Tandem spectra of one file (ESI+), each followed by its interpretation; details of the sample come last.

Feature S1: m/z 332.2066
287.1486	25	C14H23O6+
233.1293	30
213.1124	100	C11H17O4+
195.1021	47
173.1285	59
167.0704	73	C9H11O3+
163.0753	71	C10H11O2+
149.0600	43	C9H9O2+
101.0597	22	C5H9O2+
86.0965	28	C5H12N+
Assignment: Tentative composition C16H30NO6+. Another ion of the same compound would help confirm this. RT 156 s.

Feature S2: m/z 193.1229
175.1120	35	C12H15O+
170.9732	43
147.1171	100	C11H15+
135.1171	42	C10H15+
135.0443	33	C8H7O2+
133.1015	57	C10H13+
133.0652	29	C9H9O+
119.0858	40	C9H11+
107.0856	45	C8H11+
105.0700	66	C8H9+
Assignment: Likely formula C12H16O2 ([M+H]+, ion C12H17O2+). RT 156 s.

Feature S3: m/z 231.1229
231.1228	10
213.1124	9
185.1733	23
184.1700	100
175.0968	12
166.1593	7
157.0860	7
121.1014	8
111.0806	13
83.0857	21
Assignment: Likely formula C11H18O5 ([M+H]+, ion C11H19O5+). Much of the strong signal is not assigned to this ion. RT 156 s.

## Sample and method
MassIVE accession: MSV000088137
